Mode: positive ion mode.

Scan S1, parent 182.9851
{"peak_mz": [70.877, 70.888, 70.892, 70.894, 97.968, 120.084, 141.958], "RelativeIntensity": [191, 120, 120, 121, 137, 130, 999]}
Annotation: Reads as inorganic or metal-containing ion. Elutes at 11.6 min.

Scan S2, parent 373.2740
{"peak_mz": [120.080, 131.838, 168.020, 196.773, 196.819, 196.831, 196.860, 196.893, 199.246, 200.073, 270.176, 325.263, 337.254, 340.900, 341.005, 341.060, 341.115, 342.899, 348.921, 352.882, 355.263, 357.065], "RelativeIntensity": [58, 56, 53, 84, 61, 57, 46, 106, 54, 105, 74, 58, 83, 45, 270, 46, 59, 83, 60, 98, 999, 79], "ion": ["", "", "", "", "", "", "", "", "", "", "", "", "", "", "", "", "", "", "", "", "C24H35O2+ (H2O lost)", ""]}
Annotation: Best ion formula, uncertain: C24H37O3+. Elutes at 7.2 min.

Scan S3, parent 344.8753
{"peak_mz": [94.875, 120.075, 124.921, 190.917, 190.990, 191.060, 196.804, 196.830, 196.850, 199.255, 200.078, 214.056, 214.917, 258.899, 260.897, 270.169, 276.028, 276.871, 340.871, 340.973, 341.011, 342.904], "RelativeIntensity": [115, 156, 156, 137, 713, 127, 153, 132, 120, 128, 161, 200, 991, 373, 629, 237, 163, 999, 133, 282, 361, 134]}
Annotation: Reads as inorganic or metal-containing ion. Elutes at 0.9 min.

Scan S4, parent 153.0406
{"peak_mz": [68.924, 70.880, 70.885, 70.898, 94.874, 95.085, 109.100, 110.034, 117.970, 120.074, 125.034, 125.059, 125.069, 130.083, 131.828, 135.030, 135.080, 135.117, 136.014, 142.898], "RelativeIntensity": [39, 95, 44, 71, 49, 49, 45, 170, 31, 54, 277, 71, 37, 37, 40, 101, 40, 97, 999, 48], "ion": ["", "", "", "", "", "", "", "C4H4N3O+ (HNCO lost)", "", "", "", "", "", "", "", "C5H3N4O+ (H2O lost)", "", "", "", ""]}
Annotation: Tentatively Oxypurinol, O=c1nc2[nH][nH]cc-2c(=O)[nH]1 or a related isomer (C5H4N4O2, [M+H]+). Elutes at 1.3 min.
Possible structures for C5H4N4O2 [M+H]+ (probability): 0.43 Oxypurinol, O=c1nc2[nH][nH]cc-2c(=O)[nH]1 | 0.57 none of these

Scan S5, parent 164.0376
{"peak_mz": [68.888, 70.878, 70.883, 70.886, 70.891, 70.896, 70.900, 70.910, 70.914, 70.916, 70.921, 70.929, 70.932, 70.946, 70.950, 94.885, 120.073, 120.092, 122.027, 131.866, 141.099, 146.027], "RelativeIntensity": [63, 91, 135, 91, 63, 111, 158, 84, 118, 123, 101, 69, 112, 58, 89, 104, 48, 93, 999, 53, 49, 414], "ion": ["", "", "", "", "", "", "", "", "", "", "", "", "", "", "", "", "", "", "C3H8NO2S+ (C2H2O lost)", "", "", "C5H8NO2S+ (H2O lost)"]}
Annotation: Tentatively N-acetyl-l-cysteine, CC(=O)NC(CS)C(=O)O or a related isomer (C5H9NO3S, [M+H]+). Elutes at 5.1 min.
Possible structures for C5H9NO3S [M+H]+ (probability): 0.43 N-acetyl-l-cysteine, CC(=O)NC(CS)C(=O)O | 0.57 none of these

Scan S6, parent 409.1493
{"peak_mz": [120.082, 131.829, 131.889, 147.044, 165.054, 196.829, 196.845, 196.887, 196.945, 196.972, 197.024, 199.255, 200.075, 233.117, 270.184, 325.368, 340.957, 341.020, 342.902, 348.912, 352.892, 352.910], "RelativeIntensity": [31, 25, 23, 228, 62, 40, 43, 31, 45, 23, 35, 26, 38, 999, 27, 25, 23, 115, 25, 24, 28, 29], "ion": ["", "", "", "C9H7O2+", "C9H9O3+", "", "", "", "", "", "", "", "", "C14H17O3+", "", "", "", "", "", "", "", ""]}
Annotation: Best ion formula, uncertain: C20H25O9+. Elutes at 6.4 min.

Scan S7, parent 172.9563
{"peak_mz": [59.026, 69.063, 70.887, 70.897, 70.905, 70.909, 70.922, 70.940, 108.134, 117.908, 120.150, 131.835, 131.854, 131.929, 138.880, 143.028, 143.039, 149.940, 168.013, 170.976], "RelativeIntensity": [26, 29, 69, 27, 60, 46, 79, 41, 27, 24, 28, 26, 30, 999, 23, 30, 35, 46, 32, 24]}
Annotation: Reads as inorganic or metal-containing ion. Elutes at 11.6 min.

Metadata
Sample origin: Homo sapiens
Instrument: LTQ Orbitrap
Study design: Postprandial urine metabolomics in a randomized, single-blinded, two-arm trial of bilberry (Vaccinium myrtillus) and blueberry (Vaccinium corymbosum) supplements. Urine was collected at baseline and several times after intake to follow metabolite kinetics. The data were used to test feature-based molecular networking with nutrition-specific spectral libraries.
Material: urine
Treatment: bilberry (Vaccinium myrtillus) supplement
Method: positive ionization, DDA, LTQ Orbitrap
Time: 240 min
Project: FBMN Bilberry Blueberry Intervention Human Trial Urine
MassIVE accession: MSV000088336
